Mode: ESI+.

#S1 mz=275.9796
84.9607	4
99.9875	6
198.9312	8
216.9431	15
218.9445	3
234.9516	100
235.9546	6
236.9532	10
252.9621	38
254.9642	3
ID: Reads as inorganic or metal-containing ion. Elutes at 3.4 min.

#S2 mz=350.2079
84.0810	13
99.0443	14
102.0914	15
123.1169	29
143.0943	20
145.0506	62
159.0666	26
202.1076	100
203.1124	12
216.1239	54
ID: Likely formula C18H27N3O4 ([M+H]+, ion C18H28N3O4+). This scan alone may not settle the call. Elutes at 3.2 min.
Candidates for C18H27N3O4 [M+H]+, with the chance of each: Leu-Ala-Phe, CC(C)CC(N)C(=O)NC(C)C(=O)NC(Cc1ccccc1)C(=O)O, p=0.06; Phe-Ala-Ile, CCC(C)C(NC(=O)C(C)NC(=O)C(N)Cc1ccccc1)C(=O)O, p=0.06; Phe-Ile-Ala, CCC(C)C(NC(=O)C(N)Cc1ccccc1)C(=O)NC(C)C(=O)O, p=0.04; Ala-Phe-Leu, CC(C)CC(NC(=O)C(Cc1ccccc1)NC(=O)C(C)N)C(=O)O, p=0.04; Phe-Leu-Ala, CC(C)CC(NC(=O)C(N)Cc1ccccc1)C(=O)NC(C)C(=O)O, p=0.04; something else, p=0.76

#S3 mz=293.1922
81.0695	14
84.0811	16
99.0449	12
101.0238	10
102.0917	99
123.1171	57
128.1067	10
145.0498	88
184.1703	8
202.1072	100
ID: Small ions: 123.1171 C9H15+, 84.0811 C5H10N+, 81.0695 C6H9+. Commonly read as 84.0811 (lysine or pipecolate immonium), though other structures fit. Formula: undetermined. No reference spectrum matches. Elutes at 2.6 min.

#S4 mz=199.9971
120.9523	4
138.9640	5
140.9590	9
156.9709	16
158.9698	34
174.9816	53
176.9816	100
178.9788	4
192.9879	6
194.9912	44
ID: Reads as inorganic or metal-containing ion. Elutes at 2.7 min.

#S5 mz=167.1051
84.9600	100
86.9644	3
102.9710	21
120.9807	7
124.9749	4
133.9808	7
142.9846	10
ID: Reads as inorganic or metal-containing ion. Elutes at 3.0 min.

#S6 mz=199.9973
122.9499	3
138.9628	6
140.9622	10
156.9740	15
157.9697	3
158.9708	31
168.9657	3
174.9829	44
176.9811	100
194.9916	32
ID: Reads as inorganic or metal-containing ion. Elutes at 3.8 min.

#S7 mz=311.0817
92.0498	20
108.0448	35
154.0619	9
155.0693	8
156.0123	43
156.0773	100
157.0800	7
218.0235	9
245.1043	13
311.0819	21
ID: Likely Sulfadimethoxine, COc1cc(NS(=O)(=O)c2ccc(N)cc2)nc(OC)n1 (C12H14N4O4S, [M+H]+). Class: Benzene and substituted derivatives. Elutes at 3.8 min.
Candidates for C12H14N4O4S [M+H]+, with the chance of each: Sulfadimethoxine, COc1cc(NS(=O)(=O)c2ccc(N)cc2)nc(OC)n1, p=0.79; sulphamoprine, COc1cc(OC)nc(NS(=O)(=O)c2ccc(N)cc2)n1, p=0.09; Sulfadoxine, COc1ncnc(NS(=O)(=O)c2ccc(N)cc2)c1OC, p=0.05; something else, p=0.07

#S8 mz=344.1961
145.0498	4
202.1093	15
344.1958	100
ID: Best ion formula, uncertain: C17H27N3NaO3+. Another ion of the same compound would help confirm this. Elutes at 2.8 min.

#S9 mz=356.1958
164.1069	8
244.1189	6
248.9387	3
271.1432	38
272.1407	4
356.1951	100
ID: Likely formula C18H27N3O3 ([M+Na]+, ion C18H27N3NaO3+). Another ion of the same compound would help confirm this. Elutes at 3.0 min.

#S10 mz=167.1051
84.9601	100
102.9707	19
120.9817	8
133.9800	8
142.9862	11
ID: Reads as inorganic or metal-containing ion. Elutes at 3.6 min.

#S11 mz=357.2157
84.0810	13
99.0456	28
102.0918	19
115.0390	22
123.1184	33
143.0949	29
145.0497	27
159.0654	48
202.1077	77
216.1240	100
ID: Likely magnesium adduct ion: MgC17H34N2O2Cl+. Elutes at 3.4 min.

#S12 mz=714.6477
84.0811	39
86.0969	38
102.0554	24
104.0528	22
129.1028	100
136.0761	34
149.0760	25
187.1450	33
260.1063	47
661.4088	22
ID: Small ions: 136.0761 C8H10NO+, 129.1028 C6H13N2O+, 102.0554 C4H8NO2+, 86.0969 C5H12N+, 84.0811 C5H10N+. Commonly read as 136.0761 (tyrosine immonium), 86.0969 (leucine or isoleucine immonium), 84.0811 (lysine or pipecolate immonium), though other structures fit. Formula: undetermined. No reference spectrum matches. Elutes at 3.9 min.

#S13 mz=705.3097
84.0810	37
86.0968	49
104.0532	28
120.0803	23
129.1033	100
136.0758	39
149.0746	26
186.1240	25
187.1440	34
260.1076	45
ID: Small ions: 129.1033 C6H13N2O+, 86.0968 C5H12N+, 84.0810 C5H10N+. Commonly read as 86.0968 (leucine or isoleucine immonium), 84.0810 (lysine or pipecolate immonium), though other structures fit. Formula: undetermined. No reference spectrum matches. Elutes at 3.9 min.

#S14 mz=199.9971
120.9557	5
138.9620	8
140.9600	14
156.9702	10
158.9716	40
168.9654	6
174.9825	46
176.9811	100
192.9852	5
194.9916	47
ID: Reads as inorganic or metal-containing ion. Elutes at 3.2 min.

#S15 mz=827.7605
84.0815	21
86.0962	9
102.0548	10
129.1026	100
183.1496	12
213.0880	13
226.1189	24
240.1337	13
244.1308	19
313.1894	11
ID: Small ions: 129.1026 C6H13N2O+, 102.0548 C4H8NO2+, 86.0962 C5H12N+, 84.0815 C5H10N+. Commonly read as 84.0815 (lysine or pipecolate immonium), though other structures fit. Formula: undetermined. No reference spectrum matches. Elutes at 3.0 min.

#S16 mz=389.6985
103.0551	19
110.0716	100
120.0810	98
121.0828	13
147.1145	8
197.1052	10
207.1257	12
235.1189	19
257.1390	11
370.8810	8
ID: Small ions: 120.0810 C8H10N+, 110.0716 C5H8N3+, 103.0551 C8H7+. Commonly read as 120.0810 (phenylalanine immonium), 110.0716 (histidine immonium), though other structures fit. Formula: undetermined. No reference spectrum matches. Elutes at 3.0 min.

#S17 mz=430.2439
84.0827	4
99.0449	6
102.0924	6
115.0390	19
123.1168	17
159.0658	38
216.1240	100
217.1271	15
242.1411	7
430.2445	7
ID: Likely COC(=O)CCC(=O)OCCN1C(C)(C)CC(OC(=O)CCC(=O)OC)CC1(C)C (C21H35NO8, [M+H]+). Class: Carboxylic acids and derivatives. Elutes at 3.4 min.
Candidates for C21H35NO8 [M+H]+, with the chance of each: COC(=O)CCC(=O)OCCN1C(C)(C)CC(OC(=O)CCC(=O)OC)CC1(C)C, p=0.78; something else, p=0.22

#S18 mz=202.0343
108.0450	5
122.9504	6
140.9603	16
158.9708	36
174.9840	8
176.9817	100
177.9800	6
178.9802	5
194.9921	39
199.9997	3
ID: Reads as inorganic or metal-containing ion. Elutes at 3.8 min.

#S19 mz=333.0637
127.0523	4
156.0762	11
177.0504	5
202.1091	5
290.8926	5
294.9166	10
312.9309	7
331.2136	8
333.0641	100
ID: Composition C12H14N4NaO4S+; not identified further. This scan alone may not settle the call. Elutes at 3.8 min.

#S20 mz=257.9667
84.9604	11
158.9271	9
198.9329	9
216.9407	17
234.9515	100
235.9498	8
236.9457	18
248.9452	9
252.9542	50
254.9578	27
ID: Reads as inorganic or metal-containing ion. Elutes at 3.5 min.

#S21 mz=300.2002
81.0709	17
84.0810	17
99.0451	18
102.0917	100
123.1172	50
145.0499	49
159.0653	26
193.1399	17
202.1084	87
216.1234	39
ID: Likely magnesium adduct ion: MgC12H31NO4Na+. Elutes at 3.0 min.

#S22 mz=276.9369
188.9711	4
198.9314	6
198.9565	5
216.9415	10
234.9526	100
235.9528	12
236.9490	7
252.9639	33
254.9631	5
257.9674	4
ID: Reads as inorganic or metal-containing ion. Elutes at 2.8 min.

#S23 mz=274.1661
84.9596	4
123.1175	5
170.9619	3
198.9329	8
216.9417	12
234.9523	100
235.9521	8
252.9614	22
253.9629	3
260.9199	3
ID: Reads as inorganic or metal-containing ion. Elutes at 3.2 min.

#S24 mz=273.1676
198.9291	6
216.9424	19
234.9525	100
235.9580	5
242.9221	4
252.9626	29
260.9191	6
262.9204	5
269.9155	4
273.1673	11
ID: Reads as inorganic or metal-containing ion. Elutes at 3.3 min.

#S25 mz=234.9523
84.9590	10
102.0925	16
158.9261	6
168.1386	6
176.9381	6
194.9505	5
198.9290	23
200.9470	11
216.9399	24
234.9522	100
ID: Reads as inorganic or metal-containing ion. Elutes at 2.7 min.

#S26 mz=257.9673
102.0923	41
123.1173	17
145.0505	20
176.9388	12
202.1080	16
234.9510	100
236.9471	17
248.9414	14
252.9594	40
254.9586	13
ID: Reads as inorganic or metal-containing ion. Elutes at 2.7 min.

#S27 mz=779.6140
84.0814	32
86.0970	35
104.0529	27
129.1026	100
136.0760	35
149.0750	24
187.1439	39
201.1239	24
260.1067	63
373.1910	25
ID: Small ions: 136.0760 C8H10NO+, 129.1026 C6H13N2O+, 86.0970 C5H12N+, 84.0814 C5H10N+. Commonly read as 136.0760 (tyrosine immonium), 86.0970 (leucine or isoleucine immonium), 84.0814 (lysine or pipecolate immonium), though other structures fit. Formula: undetermined. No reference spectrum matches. Elutes at 3.9 min.

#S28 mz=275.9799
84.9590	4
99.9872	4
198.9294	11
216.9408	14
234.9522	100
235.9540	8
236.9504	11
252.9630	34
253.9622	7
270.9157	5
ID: Reads as inorganic or metal-containing ion. Elutes at 3.9 min.

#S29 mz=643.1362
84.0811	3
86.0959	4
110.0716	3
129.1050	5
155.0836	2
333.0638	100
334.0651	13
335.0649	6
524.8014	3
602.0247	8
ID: Best ion formula, uncertain: C24H28N8NaO8S2+. Elutes at 3.9 min.

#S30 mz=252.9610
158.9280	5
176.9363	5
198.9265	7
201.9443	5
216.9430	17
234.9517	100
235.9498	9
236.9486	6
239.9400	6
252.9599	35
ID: Reads as inorganic or metal-containing ion. Elutes at 2.5 min.

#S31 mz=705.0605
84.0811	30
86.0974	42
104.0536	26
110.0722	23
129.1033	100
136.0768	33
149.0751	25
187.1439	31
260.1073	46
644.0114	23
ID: Small ions: 129.1033 C6H13N2O+, 84.0811 C5H10N+. Commonly read as 84.0811 (lysine or pipecolate immonium), though other structures fit. Formula: undetermined. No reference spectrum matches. Elutes at 3.9 min.

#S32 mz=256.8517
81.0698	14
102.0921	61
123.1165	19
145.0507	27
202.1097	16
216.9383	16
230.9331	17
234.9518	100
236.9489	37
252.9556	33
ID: Formula: undetermined. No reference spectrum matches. Elutes at 2.7 min.

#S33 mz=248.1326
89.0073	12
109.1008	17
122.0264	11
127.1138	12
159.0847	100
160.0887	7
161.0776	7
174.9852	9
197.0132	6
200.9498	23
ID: Best ion formula, uncertain: C11H22NO3S+. Class: Carboxylic acids and derivatives. This scan alone may not settle the call. Elutes at 3.3 min.

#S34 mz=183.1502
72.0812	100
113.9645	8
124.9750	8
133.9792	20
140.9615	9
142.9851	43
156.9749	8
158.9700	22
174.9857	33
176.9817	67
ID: Best ion formula, uncertain: C10H19N2O+. Some main peaks are unassigned, so the spectrum may be mixed. Elutes at 3.6 min.

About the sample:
Source: Mus musculus
MS platform: impact
Preparation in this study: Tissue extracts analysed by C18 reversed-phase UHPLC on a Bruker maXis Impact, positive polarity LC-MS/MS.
Method: C18 RP-UHPLC positive maXis Impact
Treatment: GBS colonization
Material: uterus
Tags: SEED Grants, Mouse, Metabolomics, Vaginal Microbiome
